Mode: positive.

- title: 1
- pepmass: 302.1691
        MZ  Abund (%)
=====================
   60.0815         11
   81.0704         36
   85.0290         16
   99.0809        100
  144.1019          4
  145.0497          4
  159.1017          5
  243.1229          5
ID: Low-mass fragments fit 99.0809 C6H11O+, 85.0290 C4H5O2+, 81.0704 C6H9+, 60.0815 C3H10N+. Often a marker: 85.0290 (the acylcarnitine marker); isomers are possible. Elutes at 405 s.

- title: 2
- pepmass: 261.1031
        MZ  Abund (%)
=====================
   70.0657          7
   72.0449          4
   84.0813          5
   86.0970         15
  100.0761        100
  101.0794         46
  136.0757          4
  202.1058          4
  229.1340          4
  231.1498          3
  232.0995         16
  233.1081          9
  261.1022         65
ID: Low-mass fragments fit 100.0761 C5H10NO+, 86.0970 C5H12N+, 84.0813 C5H10N+, 70.0657 C4H8N+. Elutes at 404 s.

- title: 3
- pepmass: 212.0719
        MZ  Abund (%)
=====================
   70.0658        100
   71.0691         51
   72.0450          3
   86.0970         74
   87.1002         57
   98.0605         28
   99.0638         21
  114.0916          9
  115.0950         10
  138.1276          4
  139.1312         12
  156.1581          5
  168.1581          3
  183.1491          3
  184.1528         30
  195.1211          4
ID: Low-mass fragments fit 70.0658 C4H8N+. Often a marker: 70.0658 (proline immonium); isomers are possible. Elutes at 408 s.

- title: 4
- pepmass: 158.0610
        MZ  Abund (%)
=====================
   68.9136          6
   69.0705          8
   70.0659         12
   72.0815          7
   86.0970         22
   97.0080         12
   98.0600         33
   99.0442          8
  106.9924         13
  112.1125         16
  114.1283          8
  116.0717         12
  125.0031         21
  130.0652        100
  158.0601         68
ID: Low-mass fragments fit 130.0652 C9H8N+. Often a marker: 130.0652 (indole methylene); isomers are possible. Elutes at 407 s.

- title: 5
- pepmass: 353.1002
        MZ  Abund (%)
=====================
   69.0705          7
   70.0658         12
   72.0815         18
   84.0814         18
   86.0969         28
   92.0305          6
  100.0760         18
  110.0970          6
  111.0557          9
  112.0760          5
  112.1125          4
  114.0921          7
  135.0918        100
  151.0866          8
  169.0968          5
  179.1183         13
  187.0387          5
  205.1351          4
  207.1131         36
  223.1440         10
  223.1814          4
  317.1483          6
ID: Ranked ion formulas (unconfirmed): C12H21N2O8S+ (86% of fragment height). Low-mass fragments fit 151.0866 C8H11N2O+, 135.0918 C8H11N2+, 114.0921 C6H12NO+, 112.0760 C6H10NO+, 111.0557 C5H7N2O+, 110.0970 C7H12N+, 100.0760 C5H10NO+, 86.0969 C5H12N+, 84.0814 C5H10N+, 72.0815 C4H10N+, 70.0658 C4H8N+, 69.0705 C5H9+. Often a marker: 86.0969 (leucine or isoleucine immonium), 84.0814 (lysine or pipecolate immonium); isomers are possible. Elutes at 401 s.

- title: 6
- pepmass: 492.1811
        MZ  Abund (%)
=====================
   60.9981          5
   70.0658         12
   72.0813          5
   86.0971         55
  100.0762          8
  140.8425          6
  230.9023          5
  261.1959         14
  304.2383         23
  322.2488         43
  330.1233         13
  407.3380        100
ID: Low-mass fragments fit 100.0762 C5H10NO+, 86.0971 C5H12N+, 70.0658 C4H8N+. Often a marker: 86.0971 (leucine or isoleucine immonium); isomers are possible. Elutes at 406 s.

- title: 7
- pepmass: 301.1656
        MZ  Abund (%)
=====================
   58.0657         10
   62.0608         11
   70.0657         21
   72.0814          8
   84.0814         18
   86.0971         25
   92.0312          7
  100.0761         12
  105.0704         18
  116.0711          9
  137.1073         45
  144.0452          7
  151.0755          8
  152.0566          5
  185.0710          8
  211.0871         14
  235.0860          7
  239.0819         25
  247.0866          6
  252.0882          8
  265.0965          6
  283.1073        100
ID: Low-mass fragments fit 137.1073 C8H13N2+, 116.0711 C5H10NO2+, 105.0704 C8H9+, 100.0761 C5H10NO+, 86.0971 C5H12N+, 84.0814 C5H10N+, 72.0814 C4H10N+, 70.0657 C4H8N+, 62.0608 C2H8NO+, 58.0657 C3H8N+. Often a marker: 86.0971 (leucine or isoleucine immonium), 84.0814 (lysine or pipecolate immonium), 70.0657 (proline immonium); isomers are possible. Elutes at 404 s.

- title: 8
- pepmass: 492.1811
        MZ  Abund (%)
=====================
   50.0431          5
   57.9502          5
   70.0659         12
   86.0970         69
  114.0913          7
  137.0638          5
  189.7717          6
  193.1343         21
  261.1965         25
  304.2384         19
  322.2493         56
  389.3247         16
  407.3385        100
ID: Low-mass fragments fit 114.0913 C6H12NO+, 86.0970 C5H12N+, 70.0659 C4H8N+. Often a marker: 86.0970 (leucine or isoleucine immonium); isomers are possible. Elutes at 402 s.

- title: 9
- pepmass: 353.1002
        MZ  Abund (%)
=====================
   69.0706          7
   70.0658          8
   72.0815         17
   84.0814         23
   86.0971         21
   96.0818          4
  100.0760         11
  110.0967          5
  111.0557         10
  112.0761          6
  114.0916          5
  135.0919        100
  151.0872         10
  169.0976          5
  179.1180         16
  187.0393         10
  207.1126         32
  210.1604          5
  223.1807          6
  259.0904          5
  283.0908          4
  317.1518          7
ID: Ranked ion formulas (unconfirmed): C12H21N2O8S+ (86% of fragment height). Low-mass fragments fit 169.0976 C8H13N2O2+, 151.0872 C8H11N2O+, 135.0919 C8H11N2+, 112.0761 C6H10NO+, 111.0557 C5H7N2O+, 100.0760 C5H10NO+, 86.0971 C5H12N+, 84.0814 C5H10N+, 72.0815 C4H10N+, 70.0658 C4H8N+, 69.0706 C5H9+. Often a marker: 86.0971 (leucine or isoleucine immonium), 84.0814 (lysine or pipecolate immonium); isomers are possible. Elutes at 401 s.

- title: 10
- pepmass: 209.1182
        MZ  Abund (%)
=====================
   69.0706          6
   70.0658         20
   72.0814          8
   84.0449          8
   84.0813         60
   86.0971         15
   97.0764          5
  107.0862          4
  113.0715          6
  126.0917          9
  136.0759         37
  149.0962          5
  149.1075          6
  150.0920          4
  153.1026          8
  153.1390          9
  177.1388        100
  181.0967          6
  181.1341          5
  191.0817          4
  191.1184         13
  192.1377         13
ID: Low-mass fragments fit 153.1026 C8H13N2O+, 86.0971 C5H12N+, 84.0813 C5H10N+, 72.0814 C4H10N+, 70.0658 C4H8N+, 69.0706 C5H9+. Often a marker: 84.0813 (lysine or pipecolate immonium), 70.0658 (proline immonium); isomers are possible. Elutes at 404 s.

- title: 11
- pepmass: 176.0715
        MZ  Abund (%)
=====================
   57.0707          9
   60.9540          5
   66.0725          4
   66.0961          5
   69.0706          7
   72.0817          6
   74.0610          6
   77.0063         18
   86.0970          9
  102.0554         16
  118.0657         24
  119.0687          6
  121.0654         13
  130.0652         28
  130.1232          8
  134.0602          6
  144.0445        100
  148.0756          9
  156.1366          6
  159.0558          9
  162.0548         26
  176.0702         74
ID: Low-mass fragments fit 130.0652 C9H8N+, 121.0654 C8H9O+, 118.0657 C8H8N+. Often a marker: 130.0652 (indole methylene); isomers are possible. Elutes at 404 s.

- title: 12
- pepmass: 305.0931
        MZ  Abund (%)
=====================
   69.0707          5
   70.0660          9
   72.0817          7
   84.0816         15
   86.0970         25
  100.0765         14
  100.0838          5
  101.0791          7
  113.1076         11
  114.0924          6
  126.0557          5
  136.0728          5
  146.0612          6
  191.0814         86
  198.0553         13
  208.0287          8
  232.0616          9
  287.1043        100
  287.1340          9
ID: Low-mass fragments fit 113.1076 C6H13N2+, 100.0765 C5H10NO+, 86.0970 C5H12N+, 84.0816 C5H10N+. Often a marker: 86.0970 (leucine or isoleucine immonium), 84.0816 (lysine or pipecolate immonium); isomers are possible. Elutes at 405 s.

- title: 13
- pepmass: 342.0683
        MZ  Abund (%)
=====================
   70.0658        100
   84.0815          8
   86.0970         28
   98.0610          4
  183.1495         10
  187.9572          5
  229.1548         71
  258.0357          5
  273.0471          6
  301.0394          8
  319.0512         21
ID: Low-mass fragments fit 86.0970 C5H12N+, 84.0815 C5H10N+, 70.0658 C4H8N+. Often a marker: 86.0970 (leucine or isoleucine immonium), 70.0658 (proline immonium); isomers are possible. Elutes at 409 s.

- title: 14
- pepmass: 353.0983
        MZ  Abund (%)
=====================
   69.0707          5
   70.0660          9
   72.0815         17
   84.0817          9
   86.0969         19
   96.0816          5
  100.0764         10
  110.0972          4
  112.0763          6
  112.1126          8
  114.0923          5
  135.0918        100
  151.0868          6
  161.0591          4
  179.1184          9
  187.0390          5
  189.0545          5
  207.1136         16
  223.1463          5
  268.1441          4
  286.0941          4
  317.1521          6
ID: Ranked ion formulas (unconfirmed): C15H17N2O8+ (76% of fragment height). Low-mass fragments fit 151.0868 C8H11N2O+, 135.0918 C8H11N2+, 112.1126 C7H14N+, 112.0763 C6H10NO+, 100.0764 C5H10NO+, 86.0969 C5H12N+, 72.0815 C4H10N+. Often a marker: 86.0969 (leucine or isoleucine immonium); isomers are possible. Elutes at 401 s.

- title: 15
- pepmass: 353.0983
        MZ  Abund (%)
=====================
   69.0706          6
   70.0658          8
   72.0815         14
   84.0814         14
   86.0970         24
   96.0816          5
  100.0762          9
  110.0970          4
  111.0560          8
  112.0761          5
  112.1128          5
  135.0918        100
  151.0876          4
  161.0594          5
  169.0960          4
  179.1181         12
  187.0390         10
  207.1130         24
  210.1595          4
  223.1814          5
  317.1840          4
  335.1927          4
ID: Ranked ion formulas (unconfirmed): C15H17N2O8+ (87% of fragment height); C16H21N2O3S2+ (87% of fragment height). Low-mass fragments fit 135.0918 C8H11N2+, 112.1128 C7H14N+, 111.0560 C5H7N2O+, 100.0762 C5H10NO+, 96.0816 C6H10N+, 86.0970 C5H12N+, 84.0814 C5H10N+, 72.0815 C4H10N+, 70.0658 C4H8N+, 69.0706 C5H9+. Often a marker: 86.0970 (leucine or isoleucine immonium); isomers are possible. Elutes at 401 s.

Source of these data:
Organism or sample type: Caenorhabditis elegans
Instrument: Q Exactive HF
Material: spent medium (exo-metabolome)
Genotype: wild type (N2)
Method: MS2 acquisition: prm
Title: Modular metabolite assembly in C. elegans depends on carboxylesterases and formation of lysosome-related organelles
Keywords: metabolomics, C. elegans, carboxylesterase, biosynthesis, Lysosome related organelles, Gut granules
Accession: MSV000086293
